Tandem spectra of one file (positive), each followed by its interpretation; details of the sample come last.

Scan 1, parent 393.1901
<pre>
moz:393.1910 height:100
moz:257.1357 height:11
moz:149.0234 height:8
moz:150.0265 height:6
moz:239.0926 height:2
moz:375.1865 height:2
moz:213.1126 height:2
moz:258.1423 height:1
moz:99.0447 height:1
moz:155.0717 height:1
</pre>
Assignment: Tentative composition C16H34KO8+. Another ion of the same compound would help confirm this. Retention 157 s.

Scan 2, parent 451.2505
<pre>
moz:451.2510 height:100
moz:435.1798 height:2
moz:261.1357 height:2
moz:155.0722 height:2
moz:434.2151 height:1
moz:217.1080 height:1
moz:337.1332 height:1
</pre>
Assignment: The ion is C19H40NaO10+. Another ion of the same compound would help confirm this. Retention 159 s.

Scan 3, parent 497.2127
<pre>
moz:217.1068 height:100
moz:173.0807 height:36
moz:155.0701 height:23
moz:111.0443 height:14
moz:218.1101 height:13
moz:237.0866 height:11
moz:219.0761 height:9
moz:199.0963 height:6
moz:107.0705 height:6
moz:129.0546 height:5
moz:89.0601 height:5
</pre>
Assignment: Reads as magnesium adduct ion (MgC17H37N4O9S+). A better scan would help confirm this. Retention 144 s.

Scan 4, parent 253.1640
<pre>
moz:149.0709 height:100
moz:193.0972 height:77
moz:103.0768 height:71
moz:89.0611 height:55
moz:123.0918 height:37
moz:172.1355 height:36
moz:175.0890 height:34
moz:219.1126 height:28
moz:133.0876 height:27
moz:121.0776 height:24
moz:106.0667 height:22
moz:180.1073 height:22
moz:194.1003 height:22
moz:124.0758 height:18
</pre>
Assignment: Ion C11H25O6+, likely [M+H]+ of C11H24O6; structure open. Some main peaks are unassigned, so the spectrum may be mixed. Retention 140 s.

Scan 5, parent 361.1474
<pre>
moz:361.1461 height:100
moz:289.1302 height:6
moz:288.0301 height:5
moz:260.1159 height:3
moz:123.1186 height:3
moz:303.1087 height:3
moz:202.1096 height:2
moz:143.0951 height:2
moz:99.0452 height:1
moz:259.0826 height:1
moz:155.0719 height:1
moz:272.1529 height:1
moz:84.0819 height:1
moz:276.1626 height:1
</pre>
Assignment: By mass alone: 123.1186 C9H15+, 84.0819 C5H10N+. Formula: undetermined. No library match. Retention 157 s.

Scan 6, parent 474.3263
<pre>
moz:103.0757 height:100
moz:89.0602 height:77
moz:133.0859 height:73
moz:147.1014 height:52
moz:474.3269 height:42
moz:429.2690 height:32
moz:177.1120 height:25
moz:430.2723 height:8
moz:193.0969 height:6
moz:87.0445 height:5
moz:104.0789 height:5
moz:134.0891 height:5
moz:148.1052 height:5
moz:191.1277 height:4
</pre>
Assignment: Ion C21H48NO10+, likely [M+NH4]+ of C21H44O10; structure open. Class: Organooxygen compounds. A better scan would help confirm this. Retention 153 s.
Peak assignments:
  87.0445 C4H7O2+
  89.0602 C4H9O2+
  103.0757 C5H11O2+
  147.1014 C7H15O3+
  177.1120 C8H17O4+
  191.1277 C9H19O4+
  429.2690 C19H41O10+
  474.3269 C21H48NO10+ (precursor)

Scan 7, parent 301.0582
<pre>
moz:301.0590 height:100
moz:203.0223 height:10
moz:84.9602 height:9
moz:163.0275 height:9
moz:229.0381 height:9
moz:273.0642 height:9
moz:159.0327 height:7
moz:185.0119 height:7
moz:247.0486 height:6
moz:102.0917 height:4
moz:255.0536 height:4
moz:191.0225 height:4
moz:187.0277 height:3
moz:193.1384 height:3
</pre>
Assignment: Likely metal adduct ion. Retention 142 s.

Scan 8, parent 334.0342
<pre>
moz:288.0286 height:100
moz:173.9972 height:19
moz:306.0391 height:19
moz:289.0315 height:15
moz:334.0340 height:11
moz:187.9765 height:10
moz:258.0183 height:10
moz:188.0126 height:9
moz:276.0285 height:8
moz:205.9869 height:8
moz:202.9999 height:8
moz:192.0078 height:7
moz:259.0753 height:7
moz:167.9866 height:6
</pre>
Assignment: Reads as iron adduct ion (FeC11H18O8+). Retention 143 s.

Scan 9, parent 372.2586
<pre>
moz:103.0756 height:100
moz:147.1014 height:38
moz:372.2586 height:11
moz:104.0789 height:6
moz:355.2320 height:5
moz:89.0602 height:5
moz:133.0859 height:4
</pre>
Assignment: [M+NH4]+ of C16H34O8, probably COCCOCCOCCOCCOCCOCCOCCOC. Class: Organooxygen compounds. Retention 160 s.
Peak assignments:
  89.0602 C4H9O2+ (piece *COCCOC)
  103.0756 C5H11O2+ (piece *CCOCCOC)
  147.1014 C7H15O3+ (piece *CCOCCOCCOC)
  355.2320 C16H35O8+
  372.2586 C16H38NO8+ (precursor)
Chance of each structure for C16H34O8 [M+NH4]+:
  COCCOCCOCCOCCOCCOCCOCCOC (80%)
  none of these (20%)

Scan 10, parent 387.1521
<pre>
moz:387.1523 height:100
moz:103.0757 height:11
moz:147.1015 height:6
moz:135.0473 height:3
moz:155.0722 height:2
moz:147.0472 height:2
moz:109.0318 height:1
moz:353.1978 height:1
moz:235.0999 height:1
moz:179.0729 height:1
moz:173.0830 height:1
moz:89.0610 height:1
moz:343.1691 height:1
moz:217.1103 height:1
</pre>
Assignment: Tentative composition C18H24N2NaO6+. Another ion of the same compound would help confirm this. Retention 156 s.
Peak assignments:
  89.0610 C4H9O2+
  103.0757 C5H11O2+
  147.1015 C7H15O3+
  173.0830 C8H13O4+
  387.1523 C18H24N2NaO6+ (precursor)

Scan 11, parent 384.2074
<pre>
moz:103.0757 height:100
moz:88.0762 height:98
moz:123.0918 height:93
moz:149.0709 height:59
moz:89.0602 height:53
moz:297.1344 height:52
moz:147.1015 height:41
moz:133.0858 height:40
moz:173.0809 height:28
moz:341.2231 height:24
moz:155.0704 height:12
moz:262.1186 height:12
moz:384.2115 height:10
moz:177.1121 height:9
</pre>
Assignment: By mass alone: 89.0602 C4H9O2+, 88.0762 C4H10NO+. Commonly read as 89.0602 (polyethylene glycol unit), though other structures fit. Formula: undetermined. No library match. Retention 158 s.

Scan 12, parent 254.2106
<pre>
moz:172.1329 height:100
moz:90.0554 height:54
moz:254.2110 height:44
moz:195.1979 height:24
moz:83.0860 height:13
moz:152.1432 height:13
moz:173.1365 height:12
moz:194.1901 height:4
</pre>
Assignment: Tentative composition C15H28NO2+. Retention 143 s.
Peak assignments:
  83.0860 C6H11+
  90.0554 C3H8NO2+
  152.1432 C10H18N+
  172.1329 C9H18NO2+
  194.1901 C13H24N+
  254.2110 C15H28NO2+ (precursor)

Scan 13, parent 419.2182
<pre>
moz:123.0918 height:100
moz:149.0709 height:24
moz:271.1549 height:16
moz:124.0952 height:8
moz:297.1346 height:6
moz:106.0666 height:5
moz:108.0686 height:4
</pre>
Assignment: Tentatively Cc1ccc(NC(=O)NC(C)c2ccccn2)cc1NC(=O)NC(C)c1ccccn1 or a related isomer (C23H26N6O2, [M+H]+). Class: Benzene and substituted derivatives. Retention 155 s.
Peak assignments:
  106.0666 C7H8N+
  123.0918 C7H11N2+
  149.0709 C8H9N2O+
  271.1549 C15H19N4O+
  297.1346 C16H17N4O2+

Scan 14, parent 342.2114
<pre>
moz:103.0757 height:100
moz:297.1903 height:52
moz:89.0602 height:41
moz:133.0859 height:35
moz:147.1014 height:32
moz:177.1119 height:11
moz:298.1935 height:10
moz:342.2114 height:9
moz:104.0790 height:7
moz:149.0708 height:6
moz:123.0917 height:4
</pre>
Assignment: Tentatively COCCOCCOCCOCCOCCOCCOC=O or a related isomer (C14H28O8, [M+NH4]+). Retention 151 s.
Peak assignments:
  89.0602 C4H9O2+
  103.0757 C5H11O2+
  147.1014 C7H15O3+
  177.1119 C8H17O4+
  297.1903 C13H29O7+
  342.2114 C14H32NO8+ (precursor)
Chance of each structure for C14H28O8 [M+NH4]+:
  COCCOCCOCCOCCOCCOCCOC=O (33%)
  none of these (67%)

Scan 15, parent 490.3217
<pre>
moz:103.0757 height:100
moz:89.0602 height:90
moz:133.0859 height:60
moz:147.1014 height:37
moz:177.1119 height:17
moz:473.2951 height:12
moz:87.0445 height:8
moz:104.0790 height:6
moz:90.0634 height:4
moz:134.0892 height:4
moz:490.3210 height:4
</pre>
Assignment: [M+NH4]+ of C21H44O11, probably COCCOCCOCCOCCOCCOCCOCCOCCOCCOCCO. Class: Organooxygen compounds. Retention 160 s.
Peak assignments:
  87.0445 C4H7O2+
  89.0602 C4H9O2+
  103.0757 C5H11O2+ (piece *CCOCCOC)
  147.1014 C7H15O3+ (piece *CCOCCOCCOC)
  177.1119 C8H17O4+
  473.2951 C21H45O11+
  490.3210 C21H48NO11+ (precursor)
Chance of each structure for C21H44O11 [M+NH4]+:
  COCCOCCOCCOCCOCCOCCOCCOCCOCCOCCO (75%)
  none of these (25%)

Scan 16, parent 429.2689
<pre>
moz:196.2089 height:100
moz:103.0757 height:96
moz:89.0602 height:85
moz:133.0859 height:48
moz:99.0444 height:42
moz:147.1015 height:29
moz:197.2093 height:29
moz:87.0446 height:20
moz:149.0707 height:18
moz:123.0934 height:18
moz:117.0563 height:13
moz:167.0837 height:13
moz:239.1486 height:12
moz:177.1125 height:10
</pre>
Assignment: Tentative composition C19H41O10+. Retention 159 s.
Peak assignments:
  87.0446 C4H7O2+
  89.0602 C4H9O2+
  99.0444 C5H7O2+
  103.0757 C5H11O2+
  117.0563 C5H9O3+
  147.1015 C7H15O3+
  177.1125 C8H17O4+
  239.1486 C10H23O6+

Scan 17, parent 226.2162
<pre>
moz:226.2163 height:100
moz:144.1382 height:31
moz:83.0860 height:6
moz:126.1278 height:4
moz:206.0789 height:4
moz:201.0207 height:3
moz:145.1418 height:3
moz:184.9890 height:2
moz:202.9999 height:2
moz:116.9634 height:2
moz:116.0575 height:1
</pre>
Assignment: Ion C14H28NO+, likely [M+H]+ of C14H27NO; structure open. Retention 150 s.
Peak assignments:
  83.0860 C6H11+
  126.1278 C8H16N+
  144.1382 C8H18NO+
  226.2163 C14H28NO+ (precursor)
Chance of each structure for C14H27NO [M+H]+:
  2-(dicyclohexylamino)ethanol, OCCN(C1CCCCC1)C1CCCCC1 (27%)
  N-cyclohexyloctanamide, CCCCCCCC(=O)NC1CCCCC1 (5%)
  none of these (68%)

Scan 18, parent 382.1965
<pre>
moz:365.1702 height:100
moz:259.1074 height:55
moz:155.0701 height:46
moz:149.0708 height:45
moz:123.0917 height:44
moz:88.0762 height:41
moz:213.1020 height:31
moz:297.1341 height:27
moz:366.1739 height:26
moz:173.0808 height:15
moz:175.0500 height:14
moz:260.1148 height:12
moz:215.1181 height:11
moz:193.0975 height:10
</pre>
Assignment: Tentative composition C18H28N3O6+. Another ion of the same compound would help confirm this. Retention 158 s.
Peak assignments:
  88.0762 C4H10NO+
  123.0917 C7H11N2+
  149.0708 C8H9N2O+
  173.0808 C8H13O4+
  175.0500 C9H7N2O2+
  193.0975 C10H13N2O2+
  215.1181 C13H15N2O+
  260.1148 C11H18NO6+
  297.1341 C15H21O6+
  365.1702 C18H25N2O6+

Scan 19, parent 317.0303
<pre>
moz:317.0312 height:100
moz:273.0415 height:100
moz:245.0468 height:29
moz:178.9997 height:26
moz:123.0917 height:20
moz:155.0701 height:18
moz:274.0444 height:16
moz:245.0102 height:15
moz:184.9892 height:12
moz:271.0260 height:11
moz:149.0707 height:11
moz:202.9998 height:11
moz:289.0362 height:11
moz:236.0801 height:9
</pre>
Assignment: Mass differences fit CO to 289.0362, CO2 to 273.0415, CH2O2 to 271.0260, C5H8O4 to 184.9892. Formula: undetermined. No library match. Retention 147 s.

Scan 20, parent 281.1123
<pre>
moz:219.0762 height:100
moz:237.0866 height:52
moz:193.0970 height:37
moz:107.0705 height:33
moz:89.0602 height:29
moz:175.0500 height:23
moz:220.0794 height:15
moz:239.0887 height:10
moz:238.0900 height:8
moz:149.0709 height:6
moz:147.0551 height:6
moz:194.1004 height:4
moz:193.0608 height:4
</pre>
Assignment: By mass alone: 107.0705 C4H11O3+, 89.0602 C4H9O2+. Commonly read as 89.0602 (polyethylene glycol unit), though other structures fit. Candidate ion formulas, none certain: C13H17N2O5+ (score 0.39, explains 74%). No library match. Retention 142 s.

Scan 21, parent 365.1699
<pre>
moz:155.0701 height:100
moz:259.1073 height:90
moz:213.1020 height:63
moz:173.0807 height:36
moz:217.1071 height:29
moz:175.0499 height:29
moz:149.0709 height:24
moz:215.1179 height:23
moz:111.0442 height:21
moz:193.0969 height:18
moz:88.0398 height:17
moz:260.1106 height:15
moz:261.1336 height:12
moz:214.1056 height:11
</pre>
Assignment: By mass alone: 88.0398 C3H6NO2+. Formula: undetermined. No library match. Retention 155 s.

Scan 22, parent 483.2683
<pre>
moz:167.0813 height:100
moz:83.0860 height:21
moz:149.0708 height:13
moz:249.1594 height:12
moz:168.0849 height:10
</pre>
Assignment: By mass alone: 83.0860 C6H11+. Candidate ion formulas, none certain: C28H39N2O3S+ (score 0.13, explains 94%). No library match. Retention 148 s.

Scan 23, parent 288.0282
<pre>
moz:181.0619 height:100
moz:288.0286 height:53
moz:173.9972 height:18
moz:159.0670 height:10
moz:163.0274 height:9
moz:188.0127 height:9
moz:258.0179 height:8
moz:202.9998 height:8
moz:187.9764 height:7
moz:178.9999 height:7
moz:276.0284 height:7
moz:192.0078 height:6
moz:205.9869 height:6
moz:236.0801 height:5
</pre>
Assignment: Candidate ion formulas, none certain: C9H10N3O6S+ (score 0.51, explains 87%). If right, neutral C9H9N3O6S, [M+H]+. Under C9H10N3O6S+: fragment formulas: 258.0179 C8H8N3O5S+, 205.9869 C4H4N3O5S+, 192.0078 C4H6N3O4S+, 188.0127 C5H6N3O3S+, 187.9764 C4H2N3O4S+, 181.0619 C8H9N2O3+, 173.9972 C4H4N3O3S+. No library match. Retention 146 s.

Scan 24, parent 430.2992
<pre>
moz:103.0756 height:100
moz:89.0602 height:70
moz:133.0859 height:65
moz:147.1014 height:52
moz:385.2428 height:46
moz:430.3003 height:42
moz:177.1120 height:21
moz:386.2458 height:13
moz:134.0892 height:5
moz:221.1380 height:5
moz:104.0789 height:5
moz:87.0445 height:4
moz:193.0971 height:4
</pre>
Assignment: Mass differences fit C2H7N to 385.2428. By mass alone: 89.0602 C4H9O2+. Commonly read as 89.0602 (polyethylene glycol unit), though other structures fit. Formula: undetermined. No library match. Retention 145 s.

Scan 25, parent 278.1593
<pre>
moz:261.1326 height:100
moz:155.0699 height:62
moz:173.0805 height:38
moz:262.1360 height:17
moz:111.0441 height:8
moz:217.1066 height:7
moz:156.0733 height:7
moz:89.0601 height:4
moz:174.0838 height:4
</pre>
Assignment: Tentatively 1,4,7,10-tetraoxacyclohexadecane-11,16-dione, O=C1CCCCC(=O)OCCOCCOCCO1 (C12H20O6, [M+NH4]+). Retention 161 s.
Peak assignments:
  89.0601 C4H9O2+
  111.0441 C6H7O2+
  173.0805 C8H13O4+
  217.1066 C10H17O5+
  261.1326 C12H21O6+
Chance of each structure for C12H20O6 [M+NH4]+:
  1,4,7,10-tetraoxacyclohexadecane-11,16-dione, O=C1CCCCC(=O)OCCOCCOCCO1 (61%)
  none of these (39%)

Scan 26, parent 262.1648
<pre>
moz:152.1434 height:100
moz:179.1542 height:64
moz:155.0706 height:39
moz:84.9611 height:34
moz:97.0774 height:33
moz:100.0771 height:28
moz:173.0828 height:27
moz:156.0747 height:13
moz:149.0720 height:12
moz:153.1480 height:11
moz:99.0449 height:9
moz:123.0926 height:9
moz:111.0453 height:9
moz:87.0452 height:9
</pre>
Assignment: Tentative composition C12H24NO5+. Retention 157 s.

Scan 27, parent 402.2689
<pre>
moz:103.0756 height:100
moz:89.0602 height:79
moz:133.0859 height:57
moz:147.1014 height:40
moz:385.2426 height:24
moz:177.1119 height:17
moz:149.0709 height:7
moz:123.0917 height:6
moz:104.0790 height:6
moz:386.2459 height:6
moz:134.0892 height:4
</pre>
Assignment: [M+NH4]+ of C17H36O9, probably COCCOCCOCCOCCOCCOCCOCCOCCO. Class: Organooxygen compounds. Retention 149 s.
Peak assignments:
  89.0602 C4H9O2+
  103.0756 C5H11O2+ (piece *CCOCCOC)
  147.1014 C7H15O3+ (piece *CCOCCOCCOC)
  177.1119 C8H17O4+
  385.2426 C17H37O9+
Chance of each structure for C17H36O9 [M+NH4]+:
  COCCOCCOCCOCCOCCOCCOCCOCCO (77%)
  none of these (23%)

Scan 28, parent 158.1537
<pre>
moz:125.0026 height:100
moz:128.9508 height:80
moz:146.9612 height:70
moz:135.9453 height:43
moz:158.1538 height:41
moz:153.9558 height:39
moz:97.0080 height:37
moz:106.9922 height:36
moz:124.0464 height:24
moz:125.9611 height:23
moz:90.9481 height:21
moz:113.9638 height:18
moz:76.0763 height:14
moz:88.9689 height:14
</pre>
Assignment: Ion C9H20NO+, likely [M+H]+ of C9H19NO; structure open. Some main peaks are unassigned, so the spectrum may be mixed. Retention 140 s.

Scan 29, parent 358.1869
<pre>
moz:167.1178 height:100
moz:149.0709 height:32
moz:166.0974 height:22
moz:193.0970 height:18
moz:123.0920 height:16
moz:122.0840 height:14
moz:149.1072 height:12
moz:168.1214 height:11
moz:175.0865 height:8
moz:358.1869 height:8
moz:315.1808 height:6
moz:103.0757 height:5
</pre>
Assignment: Ion C18H24N5O3+, likely [M+H]+ of C18H23N5O3; structure open. Retention 152 s.
Peak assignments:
  103.0757 C5H11O2+
  123.0920 C7H11N2+
  149.0709 C8H9N2O+
  149.1072 C9H13N2+
  166.0974 C8H12N3O+
  167.1178 C9H15N2O+
  175.0865 C10H11N2O+
  193.0970 C10H13N2O2+
  315.1808 C17H23N4O2+
  358.1869 C18H24N5O3+ (precursor)

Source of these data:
Sample origin: Homo sapiens
Instrument: Q Exactive
Preparation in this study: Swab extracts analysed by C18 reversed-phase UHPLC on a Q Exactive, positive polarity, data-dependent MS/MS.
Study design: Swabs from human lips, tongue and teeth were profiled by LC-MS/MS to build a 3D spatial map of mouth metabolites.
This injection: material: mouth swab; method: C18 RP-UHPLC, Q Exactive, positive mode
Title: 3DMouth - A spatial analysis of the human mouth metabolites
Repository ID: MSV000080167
